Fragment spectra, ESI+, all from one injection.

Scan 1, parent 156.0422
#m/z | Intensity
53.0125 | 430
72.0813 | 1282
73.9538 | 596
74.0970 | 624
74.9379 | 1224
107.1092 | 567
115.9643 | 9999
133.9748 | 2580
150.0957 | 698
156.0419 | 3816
Reads as inorganic or metal-containing ion. A better scan would help confirm this. Confidence 0.78. tR 637 s.

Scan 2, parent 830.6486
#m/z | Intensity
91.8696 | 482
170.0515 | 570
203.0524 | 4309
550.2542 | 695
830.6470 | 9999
Likely formula C48H89NO8 ([M+Na]+, ion C48H89NNaO8+). Likely class: Sphingolipids. Confidence 0.78. tR 639 s.
Annotated peaks: 830.6470 C48H89NNaO8+ (precursor); 203.0524 C6H12NaO6+

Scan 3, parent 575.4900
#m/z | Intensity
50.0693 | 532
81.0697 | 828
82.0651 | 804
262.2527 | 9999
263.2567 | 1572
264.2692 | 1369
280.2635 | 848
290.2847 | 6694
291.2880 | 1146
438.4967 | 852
Ion formula probably C34H68KN2O2+. Another ion of the same compound would help confirm this. Confidence 0.58. tR 661 s.
Annotated peaks: 290.2847 C20H36N+; 280.2635 C18H34NO+; 264.2692 C18H34N+; 262.2527 C18H32N+; 82.0651 C5H8N+; 81.0697 C6H9+

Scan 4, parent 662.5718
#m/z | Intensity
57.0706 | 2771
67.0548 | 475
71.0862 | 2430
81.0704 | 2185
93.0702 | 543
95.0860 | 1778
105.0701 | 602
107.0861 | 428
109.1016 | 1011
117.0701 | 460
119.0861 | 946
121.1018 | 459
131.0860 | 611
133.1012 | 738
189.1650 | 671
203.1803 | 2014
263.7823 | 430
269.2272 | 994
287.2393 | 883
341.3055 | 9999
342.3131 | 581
Ion formula probably C41H76NO5+. tR 667 s.
Annotated peaks: 341.3055 C21H41O3+; 269.2272 C20H29+; 203.1803 C15H23+; 189.1650 C14H21+; 133.1012 C10H13+; 131.0860 C10H11+; 121.1018 C9H13+; 119.0861 C9H11+; 117.0701 C9H9+; 109.1016 C8H13+; 107.0861 C8H11+; 105.0701 C8H9+; 95.0860 C7H11+; 93.0702 C7H9+; 81.0704 C6H9+; 71.0862 C5H11+; 67.0548 C5H7+; 57.0706 C4H9+

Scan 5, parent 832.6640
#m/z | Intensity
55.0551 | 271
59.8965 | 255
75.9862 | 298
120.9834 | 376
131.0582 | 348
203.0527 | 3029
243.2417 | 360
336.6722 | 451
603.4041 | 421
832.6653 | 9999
Tentatively the lipid HexCer 42:2;O2 (C48H91NO8, [M+Na]+). Confidence 0.56. tR 669 s.
Annotated peaks: 832.6653 C48H91NNaO8+ (precursor); 203.0527 C6H12NaO6+; 55.0551 C4H7+

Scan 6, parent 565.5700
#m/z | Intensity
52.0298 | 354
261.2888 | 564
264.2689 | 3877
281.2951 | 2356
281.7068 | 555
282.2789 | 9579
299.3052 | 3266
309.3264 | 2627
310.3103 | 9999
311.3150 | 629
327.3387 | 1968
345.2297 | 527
[M+H]+ of C36H72N2O2; probably N-[2-(hexadecanoylamino)ethyl]octadecanamide, CCCCCCCCCCCCCCCCCC(=O)NCCNC(=O)CCCCCCCCCCCCCCC or a near isomer. Confidence 0.72. tR 676 s.
Structure candidates for C36H72N2O2 [M+H]+, most likely first: N-[2-(hexadecanoylamino)ethyl]octadecanamide, CCCCCCCCCCCCCCCCCC(=O)NCCNC(=O)CCCCCCCCCCCCCCC, p=72%; none of these, p=28%
Annotated peaks: 310.3103 C20H40NO+; 309.3264 C20H41N2+; 299.3052 C18H39N2O+; 282.2789 C18H36NO+; 281.2951 C18H37N2+; 264.2689 C18H34N+

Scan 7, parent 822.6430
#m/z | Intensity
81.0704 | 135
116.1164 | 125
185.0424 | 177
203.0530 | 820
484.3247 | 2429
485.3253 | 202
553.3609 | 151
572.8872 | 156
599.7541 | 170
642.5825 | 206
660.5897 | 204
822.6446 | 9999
Likely formula C46H89NO9 ([M+Na]+, ion C46H89NNaO9+). Confidence 0.91. tR 676 s.
Annotated peaks: 822.6446 C46H89NNaO9+ (precursor); 660.5897 C40H79NNaO4+ (C6H10O5 lost); 642.5825 C40H77NNaO3+ (C6H12O6 lost); 484.3247 C24H47NNaO7+; 203.0530 C6H12NaO6+; 185.0424 C6H10NaO5+; 81.0704 C6H9+

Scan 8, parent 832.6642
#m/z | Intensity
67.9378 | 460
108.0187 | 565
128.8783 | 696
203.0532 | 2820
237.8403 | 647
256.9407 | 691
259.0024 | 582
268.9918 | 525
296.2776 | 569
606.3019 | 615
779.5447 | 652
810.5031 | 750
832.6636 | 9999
Ion formula probably C48H91NNaO8+. A better scan would help confirm this. tR 700 s.

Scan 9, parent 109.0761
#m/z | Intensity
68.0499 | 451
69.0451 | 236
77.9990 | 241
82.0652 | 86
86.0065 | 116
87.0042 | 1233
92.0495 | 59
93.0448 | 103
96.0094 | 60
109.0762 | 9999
Composition C6H9N2+; not identified further. tR 705 s.

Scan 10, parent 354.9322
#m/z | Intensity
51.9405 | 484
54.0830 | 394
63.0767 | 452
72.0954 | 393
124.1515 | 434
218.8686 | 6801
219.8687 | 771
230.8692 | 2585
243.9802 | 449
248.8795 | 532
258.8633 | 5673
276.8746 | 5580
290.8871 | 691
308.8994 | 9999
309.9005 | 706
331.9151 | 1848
Reads as inorganic or metal-containing ion. Confidence 0.80. tR 710 s.

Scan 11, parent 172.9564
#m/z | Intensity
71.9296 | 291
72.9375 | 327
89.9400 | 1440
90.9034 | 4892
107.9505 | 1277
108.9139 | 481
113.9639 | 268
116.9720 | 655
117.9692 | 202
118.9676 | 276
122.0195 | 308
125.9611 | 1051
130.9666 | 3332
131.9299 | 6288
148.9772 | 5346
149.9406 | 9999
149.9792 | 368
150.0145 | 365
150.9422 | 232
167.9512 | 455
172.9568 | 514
Reads as inorganic or metal-containing ion. Confidence 0.80. tR 715 s.

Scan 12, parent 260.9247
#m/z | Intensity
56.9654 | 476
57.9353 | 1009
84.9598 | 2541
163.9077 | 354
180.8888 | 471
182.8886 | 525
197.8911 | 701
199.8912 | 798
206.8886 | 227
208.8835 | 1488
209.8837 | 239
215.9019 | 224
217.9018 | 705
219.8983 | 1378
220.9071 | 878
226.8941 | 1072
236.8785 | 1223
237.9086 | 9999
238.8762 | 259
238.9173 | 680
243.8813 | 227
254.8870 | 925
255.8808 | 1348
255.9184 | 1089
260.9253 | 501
Reads as inorganic or metal-containing ion. Confidence 0.80. tR 727 s.

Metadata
Source: Mus musculus
Mass spectrometer: Q Exactive
Preparation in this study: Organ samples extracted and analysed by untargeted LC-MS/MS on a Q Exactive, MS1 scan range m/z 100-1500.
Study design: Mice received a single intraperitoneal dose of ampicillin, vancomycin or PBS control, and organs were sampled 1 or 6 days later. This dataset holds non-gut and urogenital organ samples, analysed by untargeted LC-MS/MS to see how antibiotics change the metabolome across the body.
Run details: sex: female; material: brain
Study: ABX 3D Mouse Plates 22-28
Keywords: 3DMouse
